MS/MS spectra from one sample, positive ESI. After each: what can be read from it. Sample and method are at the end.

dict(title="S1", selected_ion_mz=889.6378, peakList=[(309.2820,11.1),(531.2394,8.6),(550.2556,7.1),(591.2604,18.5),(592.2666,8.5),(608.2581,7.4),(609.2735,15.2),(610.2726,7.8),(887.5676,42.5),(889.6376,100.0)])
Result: Tentative composition C50H90NaO11+. This ion alone may not settle the call. Retention 728 s.

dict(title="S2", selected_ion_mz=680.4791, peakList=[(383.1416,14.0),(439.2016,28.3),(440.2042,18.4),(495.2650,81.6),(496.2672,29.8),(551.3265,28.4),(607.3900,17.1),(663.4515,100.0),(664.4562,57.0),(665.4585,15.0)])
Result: Likely Tris(2,4-di-tert-butylphenyl)phosphate, CC(C)(C)c1ccc(OP(=O)(Oc2ccc(C(C)(C)C)cc2C(C)(C)C)Oc2ccc(C(C)(C)C)cc2C(C)(C)C)c(C(C)(C)C)c1 (C42H63O4P, [M+NH4]+). Likely class: Organic phosphoric acids and derivatives. Confidence 0.83. Retention 674 s.
Assigned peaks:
383.1416 C22H24O4P+
439.2016 C26H32O4P+
495.2650 C30H40O4P+
551.3265 C34H48O4P+
607.3900 C38H56O4P+ (loss of C4H11N)
663.4515 C42H64O4P+ (loss of NH3)
Chance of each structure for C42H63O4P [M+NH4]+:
Tris(2,4-di-tert-butylphenyl)phosphate, CC(C)(C)c1ccc(OP(=O)(Oc2ccc(C(C)(C)C)cc2C(C)(C)C)Oc2ccc(C(C)(C)C)cc2C(C)(C)C)c(C(C)(C)C)c1, p=83%
not listed, p=17%

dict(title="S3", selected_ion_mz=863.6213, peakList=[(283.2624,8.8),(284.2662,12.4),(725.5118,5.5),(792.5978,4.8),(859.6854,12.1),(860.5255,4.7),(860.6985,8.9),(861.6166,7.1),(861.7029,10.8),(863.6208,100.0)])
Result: Ion formula C48H88NaO11+; adduct and structure open. This ion alone may not settle the call. Retention 724 s.

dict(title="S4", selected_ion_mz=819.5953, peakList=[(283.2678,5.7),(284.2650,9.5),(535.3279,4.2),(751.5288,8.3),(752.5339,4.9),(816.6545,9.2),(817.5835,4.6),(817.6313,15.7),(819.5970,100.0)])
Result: Ion formula C46H84NaO10+; adduct and structure open. This ion alone may not settle the call. Retention 729 s.

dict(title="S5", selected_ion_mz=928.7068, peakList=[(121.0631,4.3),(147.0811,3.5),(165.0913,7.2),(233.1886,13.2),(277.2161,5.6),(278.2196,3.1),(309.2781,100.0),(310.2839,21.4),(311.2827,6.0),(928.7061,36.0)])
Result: Tentative composition C52H98NO12+. Confidence 0.65. Retention 724 s.
Assigned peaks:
165.0913 C10H13O2+
233.1886 C16H25O+
277.2161 C18H29O2+
309.2781 C20H37O2+
928.7061 C52H98NO12+ precursor
Chance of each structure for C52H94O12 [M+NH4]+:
CCCCCCCCC=CCCCCCCCC(=O)OCCOCCOCCOCCOCCOCCOCCOCCOCCOCCOc1ccc(CCCCCCCC)cc1 (in silico), p=14%
not listed, p=86%

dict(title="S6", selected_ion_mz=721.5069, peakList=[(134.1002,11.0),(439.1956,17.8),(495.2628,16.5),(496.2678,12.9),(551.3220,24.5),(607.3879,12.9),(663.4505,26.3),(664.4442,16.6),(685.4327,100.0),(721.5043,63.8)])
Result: Tentative composition C44H70N2O4P+. This ion alone may not settle the call. Some main peaks are unassigned, so the spectrum may be mixed. Retention 675 s.

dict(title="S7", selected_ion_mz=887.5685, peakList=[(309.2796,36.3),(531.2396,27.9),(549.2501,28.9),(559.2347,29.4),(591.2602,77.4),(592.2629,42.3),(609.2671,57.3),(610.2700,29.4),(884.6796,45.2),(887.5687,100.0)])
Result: Tentative composition C55H75N4O6+. Likely class: Tetrapyrroles and derivatives. Confidence 0.80. Retention 733 s.
Assigned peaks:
309.2796 C20H37O2+
531.2396 C33H31N4O3+
549.2501 C33H33N4O4+
559.2347 C34H31N4O4+
591.2602 C35H35N4O5+
609.2671 C35H37N4O6+
887.5687 C55H75N4O6+ precursor
Chance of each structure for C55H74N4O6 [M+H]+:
Bacteriochlorophyll B, CC=C1c2cc3[nH]c4c(c3C)C(=O)C(C(=O)OC)c4c3nc(cc4[nH]c(cc(n2)C1C)c(C(C)=O)c4C)C(C)C3CCC(=O)OCC=C(C)CCCC(C)CCCC(C)CCCC(C)C, p=15%
C=Cc1c2[nH]c(c1C)C=C1NC(=C3c4[nH]c(c(C)c4C(=O)C3C(=O)OC)C=c3[nH]c(c(C=O)c3CC)=C2)C(CCC(=O)OCC=C(C)CCCC(C)CCCC(C)CCCC(C)C)C1C, p=8%
C=Cc1c(=CO)c2cc3nc(c4c5nc(cc6[nH]c(cc1[nH]2)c(C)c6CC)=C(C)C5=C(O)C4C(=O)OC)C(CCC(=O)OCC=C(C)CCCC(C)CCCC(C)CCCC(C)C)C3C, p=4%
C=Cc1c(C)c2cc3nc(c4c5[nH]c(cc6nc(cc1[nH]2)C(CO)=C6CC)c(C)c5C(O)=C4C(=O)OC)C(CCC(=O)OCC=C(C)CCCC(C)CCCC(C)CCCC(C)C)C3C, p=3%
not listed, p=70%

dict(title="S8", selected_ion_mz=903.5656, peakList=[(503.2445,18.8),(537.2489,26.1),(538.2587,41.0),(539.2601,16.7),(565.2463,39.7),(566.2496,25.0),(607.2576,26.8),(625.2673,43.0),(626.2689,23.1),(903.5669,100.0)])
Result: Tentative composition C55H75N4O7+. A better scan would help confirm this. Confidence 0.72. Retention 744 s.
Assigned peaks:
537.2489 C32H33N4O4+
538.2587 C34H36NO5+
565.2463 C33H33N4O5+
566.2496 C35H36NO6+
607.2576 C35H35N4O6+
625.2673 C35H37N4O7+
626.2689 C35H38N4O7+•
903.5669 C55H75N4O7+ precursor
Chance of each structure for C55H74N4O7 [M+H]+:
C=Cc1c(C)c2cc3nc(c4c5nc(cc6[nH]c(cc1[nH]2)c(C)c6CC)C(C)=C5C(=O)OC4(O)C(=O)OC)C(CCC(=O)OCC=C(C)CCCC(C)CCCC(C)CCCC(C)C)C3C, p=14%
not listed, p=86%

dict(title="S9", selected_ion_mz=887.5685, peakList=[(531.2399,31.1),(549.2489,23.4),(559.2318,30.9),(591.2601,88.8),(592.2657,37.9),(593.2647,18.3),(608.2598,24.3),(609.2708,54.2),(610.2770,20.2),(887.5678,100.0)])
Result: Tentative composition C55H75N4O6+. Likely class: Tetrapyrroles and derivatives. A better scan would help confirm this. Confidence 0.76. Retention 697 s.
Assigned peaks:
531.2399 C33H31N4O3+
549.2489 C33H33N4O4+
559.2318 C34H31N4O4+
591.2601 C35H35N4O5+
608.2598 C35H36N4O6+•
609.2708 C35H37N4O6+
887.5678 C55H75N4O6+ precursor
Chance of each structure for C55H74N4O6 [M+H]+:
Bacteriochlorophyll B, CC=C1c2cc3[nH]c4c(c3C)C(=O)C(C(=O)OC)c4c3nc(cc4[nH]c(cc(n2)C1C)c(C(C)=O)c4C)C(C)C3CCC(=O)OCC=C(C)CCCC(C)CCCC(C)CCCC(C)C, p=21%
C=Cc1c2[nH]c(c1C)C=C1NC(=C3c4[nH]c(c(C)c4C(=O)C3C(=O)OC)C=c3[nH]c(c(C=O)c3CC)=C2)C(CCC(=O)OCC=C(C)CCCC(C)CCCC(C)CCCC(C)C)C1C, p=4%
C=Cc1c(=CO)c2cc3nc(c4c5nc(cc6[nH]c(cc1[nH]2)c(C)c6CC)=C(C)C5=C(O)C4C(=O)OC)C(CCC(=O)OCC=C(C)CCCC(C)CCCC(C)CCCC(C)C)C3C, p=3%
not listed, p=72%

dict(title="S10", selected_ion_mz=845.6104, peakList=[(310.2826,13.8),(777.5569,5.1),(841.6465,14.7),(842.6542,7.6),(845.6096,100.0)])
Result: Tentative composition C48H86NaO10+. This ion alone may not settle the call. Retention 731 s.

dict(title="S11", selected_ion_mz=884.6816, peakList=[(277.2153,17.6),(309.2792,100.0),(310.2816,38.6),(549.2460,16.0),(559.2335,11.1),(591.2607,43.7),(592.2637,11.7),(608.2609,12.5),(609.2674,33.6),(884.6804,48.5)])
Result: Tentative composition C50H94NO11+. A better scan would help confirm this. Some main peaks are unassigned, so the spectrum may be mixed. Retention 730 s.

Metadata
Species: Cyanobacteria
MS platform: maXis
Data set: Cyanobacteria Plate 32 33 34
